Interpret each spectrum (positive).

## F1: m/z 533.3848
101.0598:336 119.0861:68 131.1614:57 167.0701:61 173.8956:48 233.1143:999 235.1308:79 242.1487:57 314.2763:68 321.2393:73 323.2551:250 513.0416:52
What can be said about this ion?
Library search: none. Formula: undetermined. Low-mass fragments fit 119.0861 C9H11+, 101.0598 C5H9O2+. RT 403 s.

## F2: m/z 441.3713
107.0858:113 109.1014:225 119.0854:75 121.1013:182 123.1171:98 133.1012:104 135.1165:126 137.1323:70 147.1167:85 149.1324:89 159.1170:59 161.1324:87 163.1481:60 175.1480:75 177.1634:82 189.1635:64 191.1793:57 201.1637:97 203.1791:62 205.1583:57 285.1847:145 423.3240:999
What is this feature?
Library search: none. Formula: undetermined. Low-mass fragments fit 163.1481 C12H19+, 161.1324 C12H17+, 159.1170 C12H15+, 149.1324 C11H17+, 147.1167 C11H15+, 137.1323 C10H17+, 135.1165 C10H15+, 133.1012 C10H13+, 123.1171 C9H15+, 119.0854 C9H11+, 109.1014 C8H13+, 107.0858 C8H11+. RT 404 s.

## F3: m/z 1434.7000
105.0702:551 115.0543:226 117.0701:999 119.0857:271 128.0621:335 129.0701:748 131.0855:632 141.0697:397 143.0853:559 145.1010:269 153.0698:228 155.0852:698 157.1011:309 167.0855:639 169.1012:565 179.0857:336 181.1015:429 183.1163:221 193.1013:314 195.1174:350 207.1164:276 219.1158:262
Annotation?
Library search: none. Formula: undetermined. Low-mass fragments fit 169.1012 C13H13+, 157.1011 C12H13+, 155.0852 C12H11+, 145.1010 C11H13+, 143.0853 C11H11+, 141.0697 C11H9+, 131.0855 C10H11+, 129.0701 C10H9+, 119.0857 C9H11+, 117.0701 C9H9+, 115.0543 C9H7+, 105.0702 C8H9+. RT 456 s.

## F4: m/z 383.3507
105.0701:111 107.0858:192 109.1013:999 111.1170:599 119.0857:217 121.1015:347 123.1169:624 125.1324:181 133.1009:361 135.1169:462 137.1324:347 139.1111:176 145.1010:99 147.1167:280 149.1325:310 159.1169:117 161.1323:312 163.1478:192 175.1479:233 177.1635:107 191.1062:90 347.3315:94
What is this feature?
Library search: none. Formula: undetermined. Low-mass fragments fit 163.1478 C12H19+, 161.1323 C12H17+, 159.1169 C12H15+, 149.1325 C11H17+, 147.1167 C11H15+, 145.1010 C11H13+, 137.1324 C10H17+, 135.1169 C10H15+, 133.1009 C10H13+, 125.1324 C9H17+, 123.1169 C9H15+, 119.0857 C9H11+, 111.1170 C8H15+, 109.1013 C8H13+, 107.0858 C8H11+, 105.0701 C8H9+. RT 449 s.

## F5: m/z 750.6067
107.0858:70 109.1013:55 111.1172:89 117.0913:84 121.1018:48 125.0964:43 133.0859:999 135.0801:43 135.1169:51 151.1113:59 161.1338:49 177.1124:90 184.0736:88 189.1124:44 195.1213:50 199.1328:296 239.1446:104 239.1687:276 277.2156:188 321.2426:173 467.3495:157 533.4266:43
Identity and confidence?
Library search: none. Formula: undetermined. Low-mass fragments fit 135.1169 C10H15+, 133.0859 C6H13O3+, 117.0913 C6H13O2+, 111.1172 C8H15+, 109.1013 C8H13+, 107.0858 C8H11+. RT 421 s.

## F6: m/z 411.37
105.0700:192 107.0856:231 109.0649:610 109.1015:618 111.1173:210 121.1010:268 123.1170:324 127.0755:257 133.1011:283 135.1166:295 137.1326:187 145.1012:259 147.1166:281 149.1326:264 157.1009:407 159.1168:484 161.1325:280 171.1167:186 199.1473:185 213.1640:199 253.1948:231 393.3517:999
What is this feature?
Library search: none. Formula: undetermined. Low-mass fragments fit 171.1167 C13H15+, 161.1325 C12H17+, 159.1168 C12H15+, 157.1009 C12H13+, 149.1326 C11H17+, 147.1166 C11H15+, 145.1012 C11H13+, 137.1326 C10H17+, 135.1166 C10H15+, 133.1011 C10H13+, 127.0755 C7H11O2+, 123.1170 C9H15+, 111.1173 C8H15+, 109.1015 C8H13+, 109.0649 C7H9O+, 107.0856 C8H11+, 105.0700 C8H9+. RT 440 s.

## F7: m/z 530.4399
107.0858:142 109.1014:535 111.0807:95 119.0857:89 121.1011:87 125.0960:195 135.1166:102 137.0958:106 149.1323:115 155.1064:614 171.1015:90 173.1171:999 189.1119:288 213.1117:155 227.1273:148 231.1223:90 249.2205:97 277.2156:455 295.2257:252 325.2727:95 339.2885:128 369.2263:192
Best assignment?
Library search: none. Formula: undetermined. Low-mass fragments fit 173.1171 C9H17O3+, 171.1015 C9H15O3+, 155.1064 C9H15O2+, 149.1323 C11H17+, 137.0958 C9H13O+, 135.1166 C10H15+, 125.0960 C8H13O+, 119.0857 C9H11+, 111.0807 C7H11O+, 109.1014 C8H13+, 107.0858 C8H11+. RT 422 s.

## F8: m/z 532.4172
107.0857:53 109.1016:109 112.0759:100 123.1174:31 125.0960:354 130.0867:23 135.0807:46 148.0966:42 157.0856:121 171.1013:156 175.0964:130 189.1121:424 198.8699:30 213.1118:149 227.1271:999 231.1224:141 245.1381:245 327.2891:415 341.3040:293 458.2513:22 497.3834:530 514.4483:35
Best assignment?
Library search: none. Formula: undetermined. Low-mass fragments fit 171.1013 C9H15O3+, 157.0856 C8H13O3+, 125.0960 C8H13O+, 112.0759 C6H10NO+, 109.1016 C8H13+, 107.0857 C8H11+. RT 443 s.

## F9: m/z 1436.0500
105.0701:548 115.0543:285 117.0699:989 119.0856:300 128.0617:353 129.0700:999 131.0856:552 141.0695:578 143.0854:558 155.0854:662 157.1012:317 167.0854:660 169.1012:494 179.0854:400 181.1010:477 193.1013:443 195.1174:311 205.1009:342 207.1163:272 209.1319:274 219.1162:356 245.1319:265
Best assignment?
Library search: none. Formula: undetermined. Low-mass fragments fit 169.1012 C13H13+, 157.1012 C12H13+, 155.0854 C12H11+, 143.0854 C11H11+, 141.0695 C11H9+, 131.0856 C10H11+, 129.0700 C10H9+, 119.0856 C9H11+, 117.0699 C9H9+, 115.0543 C9H7+, 105.0701 C8H9+. RT 458 s.

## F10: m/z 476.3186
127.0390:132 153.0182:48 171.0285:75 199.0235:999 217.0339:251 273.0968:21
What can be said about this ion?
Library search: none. Formula: undetermined. Low-mass fragments fit 127.0390 C6H7O3+. RT 405 s.

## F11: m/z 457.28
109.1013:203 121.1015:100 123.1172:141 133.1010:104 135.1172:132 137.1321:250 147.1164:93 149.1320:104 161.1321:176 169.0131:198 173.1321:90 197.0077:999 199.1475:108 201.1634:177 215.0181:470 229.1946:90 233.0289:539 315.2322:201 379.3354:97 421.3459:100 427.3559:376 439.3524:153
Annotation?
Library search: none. Formula: undetermined. Low-mass fragments fit 173.1321 C13H17+, 161.1321 C12H17+, 149.1320 C11H17+, 147.1164 C11H15+, 137.1321 C10H17+, 135.1172 C10H15+, 133.1010 C10H13+, 123.1172 C9H15+, 109.1013 C8H13+. RT 408 s.

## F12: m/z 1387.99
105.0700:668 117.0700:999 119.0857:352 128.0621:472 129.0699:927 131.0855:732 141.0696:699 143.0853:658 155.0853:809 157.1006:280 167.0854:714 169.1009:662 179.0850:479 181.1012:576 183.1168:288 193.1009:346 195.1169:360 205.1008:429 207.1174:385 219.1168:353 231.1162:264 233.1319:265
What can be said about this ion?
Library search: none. Formula: undetermined. Low-mass fragments fit 169.1009 C13H13+, 157.1006 C12H13+, 155.0853 C12H11+, 143.0853 C11H11+, 141.0696 C11H9+, 131.0855 C10H11+, 129.0699 C10H9+, 119.0857 C9H11+, 117.0700 C9H9+, 105.0700 C8H9+. RT 460 s.

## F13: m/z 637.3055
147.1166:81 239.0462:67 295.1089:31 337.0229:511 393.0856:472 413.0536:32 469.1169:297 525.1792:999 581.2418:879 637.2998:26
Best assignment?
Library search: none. Formula: undetermined. Low-mass fragments fit 147.1166 C11H15+. RT 410 s.

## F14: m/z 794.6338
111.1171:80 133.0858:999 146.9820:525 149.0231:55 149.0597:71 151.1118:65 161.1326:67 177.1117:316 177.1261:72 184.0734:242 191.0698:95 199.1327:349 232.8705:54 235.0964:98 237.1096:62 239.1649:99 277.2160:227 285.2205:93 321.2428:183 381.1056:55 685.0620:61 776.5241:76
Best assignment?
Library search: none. Formula: undetermined. Low-mass fragments fit 161.1326 C12H17+, 151.1118 C10H15O+, 133.0858 C6H13O3+, 111.1171 C8H15+. RT 421 s.

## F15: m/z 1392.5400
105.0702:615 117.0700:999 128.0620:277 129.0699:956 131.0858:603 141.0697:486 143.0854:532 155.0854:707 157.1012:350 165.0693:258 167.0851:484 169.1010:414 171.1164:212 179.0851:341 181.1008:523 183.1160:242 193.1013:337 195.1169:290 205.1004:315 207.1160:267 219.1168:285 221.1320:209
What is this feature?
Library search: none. Formula: undetermined. Low-mass fragments fit 171.1164 C13H15+, 169.1010 C13H13+, 157.1012 C12H13+, 155.0854 C12H11+, 143.0854 C11H11+, 141.0697 C11H9+, 131.0858 C10H11+, 129.0699 C10H9+, 117.0700 C9H9+, 105.0702 C8H9+. RT 459 s.

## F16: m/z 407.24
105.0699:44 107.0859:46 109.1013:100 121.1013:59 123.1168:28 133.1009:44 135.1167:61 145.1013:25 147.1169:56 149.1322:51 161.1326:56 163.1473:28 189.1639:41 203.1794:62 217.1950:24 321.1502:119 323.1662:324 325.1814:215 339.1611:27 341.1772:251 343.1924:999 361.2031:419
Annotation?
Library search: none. Formula: undetermined. Low-mass fragments fit 161.1326 C12H17+, 149.1322 C11H17+, 147.1169 C11H15+, 135.1167 C10H15+, 109.1013 C8H13+. RT 433 s.

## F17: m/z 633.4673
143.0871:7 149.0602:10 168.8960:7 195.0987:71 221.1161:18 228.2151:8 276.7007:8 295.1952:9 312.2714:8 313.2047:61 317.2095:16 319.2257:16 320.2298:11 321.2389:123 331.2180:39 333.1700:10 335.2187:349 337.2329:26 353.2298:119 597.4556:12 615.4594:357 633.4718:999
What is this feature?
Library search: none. Formula: undetermined. RT 418 s.

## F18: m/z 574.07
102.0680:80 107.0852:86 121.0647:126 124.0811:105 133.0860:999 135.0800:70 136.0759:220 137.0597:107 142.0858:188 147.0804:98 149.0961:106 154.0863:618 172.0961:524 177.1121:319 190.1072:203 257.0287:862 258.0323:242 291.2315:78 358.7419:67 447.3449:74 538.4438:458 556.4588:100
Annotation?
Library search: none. Formula: undetermined. Low-mass fragments fit 154.0863 C8H12NO2+, 149.0961 C10H13O+, 136.0759 C8H10NO+, 135.0800 C9H11O+, 133.0860 C6H13O3+, 121.0647 C8H9O+, 107.0852 C8H11+. RT 443 s.

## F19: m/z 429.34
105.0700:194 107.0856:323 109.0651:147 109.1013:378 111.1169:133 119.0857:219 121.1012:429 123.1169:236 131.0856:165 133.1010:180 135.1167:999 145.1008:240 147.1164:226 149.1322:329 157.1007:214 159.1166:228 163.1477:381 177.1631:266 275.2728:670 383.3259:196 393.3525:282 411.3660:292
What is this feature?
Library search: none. Formula: undetermined. Low-mass fragments fit 163.1477 C12H19+, 159.1166 C12H15+, 157.1007 C12H13+, 149.1322 C11H17+, 147.1164 C11H15+, 145.1008 C11H13+, 135.1167 C10H15+, 133.1010 C10H13+, 131.0856 C10H11+, 123.1169 C9H15+, 119.0857 C9H11+, 111.1169 C8H15+, 109.1013 C8H13+, 109.0651 C7H9O+, 107.0856 C8H11+, 105.0700 C8H9+. RT 427 s.

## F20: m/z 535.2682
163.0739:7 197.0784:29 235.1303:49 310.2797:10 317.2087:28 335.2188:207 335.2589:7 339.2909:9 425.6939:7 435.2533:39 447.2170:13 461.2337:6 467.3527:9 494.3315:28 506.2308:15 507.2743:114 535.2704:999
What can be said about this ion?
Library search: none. Formula: undetermined. RT 420 s.

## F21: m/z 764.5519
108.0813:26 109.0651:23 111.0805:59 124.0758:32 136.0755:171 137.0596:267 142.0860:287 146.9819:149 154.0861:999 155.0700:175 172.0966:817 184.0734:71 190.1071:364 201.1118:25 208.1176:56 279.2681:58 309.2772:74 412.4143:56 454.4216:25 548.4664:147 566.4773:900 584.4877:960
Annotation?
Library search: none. Formula: undetermined. Low-mass fragments fit 172.0966 C8H14NO3+, 155.0700 C8H11O3+, 154.0861 C8H12NO2+, 142.0860 C7H12NO2+, 136.0755 C8H10NO+, 111.0805 C7H11O+. RT 440 s.

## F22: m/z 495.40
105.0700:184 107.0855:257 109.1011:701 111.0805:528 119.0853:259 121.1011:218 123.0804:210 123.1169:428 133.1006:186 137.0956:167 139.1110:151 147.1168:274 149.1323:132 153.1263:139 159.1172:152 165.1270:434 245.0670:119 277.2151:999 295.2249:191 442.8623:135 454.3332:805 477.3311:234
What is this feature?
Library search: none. Formula: undetermined. Low-mass fragments fit 159.1172 C12H15+, 149.1323 C11H17+, 147.1168 C11H15+, 133.1006 C10H13+, 123.1169 C9H15+, 123.0804 C8H11O+, 119.0853 C9H11+, 111.0805 C7H11O+, 109.1011 C8H13+, 107.0855 C8H11+, 105.0700 C8H9+. RT 433 s.

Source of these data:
Organisms in the study include: Homo sapiens, Felis catus
Instrument: qExactive
Extract: 70% methanol swab extract
Method: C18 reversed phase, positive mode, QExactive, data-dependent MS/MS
Project: Fermentation Festival Samples GNPS
MassIVE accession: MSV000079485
